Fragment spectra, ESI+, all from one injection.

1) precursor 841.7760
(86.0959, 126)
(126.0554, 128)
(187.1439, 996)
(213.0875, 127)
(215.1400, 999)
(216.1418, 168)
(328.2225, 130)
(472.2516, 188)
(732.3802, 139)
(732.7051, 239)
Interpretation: Fragments with one fitting formula: 126.0554 C6H8NO2+. No confident formula. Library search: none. Observed at 3.8 min.

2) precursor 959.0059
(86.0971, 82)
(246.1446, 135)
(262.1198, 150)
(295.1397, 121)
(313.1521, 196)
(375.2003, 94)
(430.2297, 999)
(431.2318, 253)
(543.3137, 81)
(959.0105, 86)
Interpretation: Fragments with one fitting formula: 86.0971 C5H12N+. No confident formula. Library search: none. Observed at 3.8 min.

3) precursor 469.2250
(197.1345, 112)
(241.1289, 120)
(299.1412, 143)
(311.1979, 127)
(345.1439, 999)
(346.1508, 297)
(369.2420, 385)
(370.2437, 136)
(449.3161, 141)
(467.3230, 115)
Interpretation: Ion formula probably C24H37O7S+. This scan alone may not settle the call. Some main peaks are unassigned, so the spectrum may be mixed. Observed at 4.4 min.

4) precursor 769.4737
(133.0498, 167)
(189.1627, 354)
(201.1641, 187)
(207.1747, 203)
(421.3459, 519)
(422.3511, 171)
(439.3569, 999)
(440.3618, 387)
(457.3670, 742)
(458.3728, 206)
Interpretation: Fragments with one fitting formula: 133.0498 C5H9O4+. No confident formula. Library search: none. Observed at 5.2 min.

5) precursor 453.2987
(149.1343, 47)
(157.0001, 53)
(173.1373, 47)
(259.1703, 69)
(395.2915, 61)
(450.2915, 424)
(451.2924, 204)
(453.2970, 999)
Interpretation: Ion formula probably C27H42NaO4+. Another ion of the same compound would help confirm this. Observed at 6.9 min.

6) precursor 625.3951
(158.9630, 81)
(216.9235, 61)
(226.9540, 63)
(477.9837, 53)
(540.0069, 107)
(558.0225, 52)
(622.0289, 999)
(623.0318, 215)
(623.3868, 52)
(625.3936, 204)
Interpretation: Ion formula probably C34H57O10+. The call may need more than this one scan. Some main peaks are unassigned, so the spectrum may be mixed. Observed at 11.7 min.

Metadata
Organism or sample type: Acinonyx jubatus
Acquired on: maXis
Material: feces
Treatment: diet change to new meat diet
Health: healthy
Method: C18 positive ESI maXis
Time: Day 9
Project: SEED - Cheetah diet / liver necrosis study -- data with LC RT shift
Keywords: cheetah, liver, diet, food, fecal, retention time shift
Repository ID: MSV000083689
